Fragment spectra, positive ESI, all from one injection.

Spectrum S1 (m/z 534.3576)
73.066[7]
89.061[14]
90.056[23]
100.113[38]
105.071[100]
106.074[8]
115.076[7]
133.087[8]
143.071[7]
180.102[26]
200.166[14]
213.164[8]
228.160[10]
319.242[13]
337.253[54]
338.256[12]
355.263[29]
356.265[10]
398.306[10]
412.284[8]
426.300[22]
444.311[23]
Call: Tentative composition C34H48NO4+. Retention 14.6 min.
Annotated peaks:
- 73.066 C4H9O+
- 90.056 C3H8NO2+
- 100.113 C6H14N+
- 105.071 C8H9+
- 115.076 C6H11O2+
- 180.102 C10H14NO2+
- 200.166 C11H22NO2+
- 213.164 C16H21+
- 228.160 C12H22NO3+
- 319.242 C24H31+
- 337.253 C24H33O+
- 355.263 C24H35O2+
- 398.306 C26H40NO2+
- 412.284 C26H38NO3+
- 426.300 C27H40NO3+
- 444.311 C27H42NO4+ (C7H6 lost)

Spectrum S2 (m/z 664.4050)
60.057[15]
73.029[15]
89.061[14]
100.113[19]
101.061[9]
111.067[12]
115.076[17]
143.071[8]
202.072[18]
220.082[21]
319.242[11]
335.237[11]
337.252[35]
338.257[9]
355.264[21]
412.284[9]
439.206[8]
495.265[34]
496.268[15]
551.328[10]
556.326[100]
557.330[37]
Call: Low-mass fragments fit 101.061 C5H9O2+, 100.113 C6H14N+, 89.061 C4H9O2+, 73.029 C3H5O2+. Retention 14.6 min.

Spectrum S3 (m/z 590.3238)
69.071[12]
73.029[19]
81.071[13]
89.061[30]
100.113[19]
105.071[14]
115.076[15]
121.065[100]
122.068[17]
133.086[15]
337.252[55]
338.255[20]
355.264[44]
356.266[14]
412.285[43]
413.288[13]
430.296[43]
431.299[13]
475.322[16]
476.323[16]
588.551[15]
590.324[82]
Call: C34H49KNO5+; most likely C34H49NO5 as [M+K]+. No structure assigned. Likely class: Steroids and steroid derivatives. This ion alone may not settle the call. Retention 14.6 min.
Annotated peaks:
- 69.071 C5H9+
- 73.029 C3H5O2+
- 81.071 C6H9+
- 100.113 C6H14N+
- 105.071 C8H9+
- 115.076 C6H11O2+
- 121.065 C8H9O+
- 475.322 C32H43O3+
- 590.324 precursor

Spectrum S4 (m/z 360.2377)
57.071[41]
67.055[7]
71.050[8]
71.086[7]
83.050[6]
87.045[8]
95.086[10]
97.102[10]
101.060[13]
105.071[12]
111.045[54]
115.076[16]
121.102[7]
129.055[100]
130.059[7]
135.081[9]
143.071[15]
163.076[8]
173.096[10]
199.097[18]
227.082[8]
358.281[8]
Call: C18H34NO6+; most likely C18H30O6 as [M+NH4]+. No structure assigned. Retention 14.6 min.
Annotated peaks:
- 57.071 C4H9+
- 67.055 C5H7+
- 71.050 C4H7O+
- 71.086 C5H11+
- 83.050 C5H7O+
- 87.045 C4H7O2+
- 95.086 C7H11+
- 97.102 C7H13+
- 101.060 C5H9O2+
- 105.071 C8H9+
- 111.045 C6H7O2+
- 115.076 C6H11O2+
- 121.102 C9H13+
- 129.055 C6H9O3+
- 135.081 C9H11O+
- 163.076 C10H11O2+
- 173.096 C12H13O+
- 199.097 C10H15O4+

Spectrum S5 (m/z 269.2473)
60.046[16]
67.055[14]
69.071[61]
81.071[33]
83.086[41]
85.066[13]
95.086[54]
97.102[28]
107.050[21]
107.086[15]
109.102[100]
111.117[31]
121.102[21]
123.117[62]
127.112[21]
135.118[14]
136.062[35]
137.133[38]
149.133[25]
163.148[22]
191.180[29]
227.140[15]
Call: C17H33O2+; most likely C17H32O2 as [M+H]+. No structure assigned. Retention 14.6 min.
Annotated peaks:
- 67.055 C5H7+
- 69.071 C5H9+
- 81.071 C6H9+
- 83.086 C6H11+
- 85.066 C5H9O+
- 95.086 C7H11+
- 97.102 C7H13+
- 107.086 C8H11+
- 109.102 C8H13+
- 111.117 C8H15+
- 121.102 C9H13+
- 123.117 C9H15+
- 127.112 C8H15O+
- 135.118 C10H15+
- 137.133 C10H17+
- 191.180 C14H23+ (C3H10O2 lost)
Chance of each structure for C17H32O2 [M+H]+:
- 0.16 CC(O)CC1C(C)(O)CCC2C(C)(C)CCCC21C
- 0.84 not listed

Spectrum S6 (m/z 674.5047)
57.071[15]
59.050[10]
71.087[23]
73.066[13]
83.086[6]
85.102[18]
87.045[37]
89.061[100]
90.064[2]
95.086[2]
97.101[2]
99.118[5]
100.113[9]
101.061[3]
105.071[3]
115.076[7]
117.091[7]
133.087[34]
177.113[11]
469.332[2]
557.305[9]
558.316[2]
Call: [M+NH4]+ of C33H68O12; a weak lead is CCCCCCCCCCCOCCOCCOCCOCCOCCOCCOCCOCCOCCOCCOCCO or something close to it. Likely class: Organooxygen compounds. Retention 14.6 min.
Annotated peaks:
- 57.071 C4H9+
- 59.050 C3H7O+
- 71.087 C5H11+
- 73.066 C4H9O+
- 83.086 C6H11+
- 85.102 C6H13+
- 87.045 C4H7O2+
- 89.061 C4H9O2+
- 99.118 C7H15+
- 115.076 C6H11O2+
- 117.091 C6H13O2+
- 133.087 C6H13O3+
- 177.113 C8H17O4+
Chance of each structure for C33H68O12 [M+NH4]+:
- 0.64 CCCCCCCCCCCOCCOCCOCCOCCOCCOCCOCCOCCOCCOCCOCCO
- 0.36 not listed

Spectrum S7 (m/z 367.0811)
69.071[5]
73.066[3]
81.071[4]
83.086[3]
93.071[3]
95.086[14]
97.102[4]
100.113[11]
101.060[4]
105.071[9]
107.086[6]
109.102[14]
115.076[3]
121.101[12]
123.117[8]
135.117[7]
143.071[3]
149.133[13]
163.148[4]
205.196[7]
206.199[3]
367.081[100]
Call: Low-mass fragments fit 163.148 C12H19+, 149.133 C11H17+, 135.117 C10H15+, 123.117 C9H15+, 121.101 C9H13+, 109.102 C8H13+, 107.086 C8H11+, 105.071 C8H9+, 100.113 C6H14N+, 97.102 C7H13+, 95.086 C7H11+, 93.071 C7H9+, 83.086 C6H11+, 81.071 C6H9+, 73.066 C4H9O+, 69.071 C5H9+. Tentative formulas, best first: C12H19N2O9S+ (91% of fragment height). Retention 14.6 min.

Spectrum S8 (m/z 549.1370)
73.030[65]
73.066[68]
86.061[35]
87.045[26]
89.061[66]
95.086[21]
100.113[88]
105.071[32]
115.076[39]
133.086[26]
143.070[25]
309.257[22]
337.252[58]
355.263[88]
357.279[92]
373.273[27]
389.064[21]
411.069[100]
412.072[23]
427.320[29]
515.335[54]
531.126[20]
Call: Low-mass fragments fit 105.071 C8H9+, 100.113 C6H14N+, 95.086 C7H11+, 89.061 C4H9O2+, 87.045 C4H7O2+, 86.061 C4H8NO+, 73.066 C4H9O+, 73.030 C3H5O2+. Often a marker: 89.061 (polyethylene glycol unit); isomers are possible. Retention 14.7 min.

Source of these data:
Organism or sample type: Fusarium fujikuroi
Instrument: Q Exactive
Treatment: conditioned medium of R. solanacearum ΔrmyA mutant (no ralsolamycin)
Material: culture extract
Medium: high-nitrogen ICI medium (60 mM NH4NO3)
Project: Fusarium
Keywords: Co-Culture 10% ICI 100% ICI
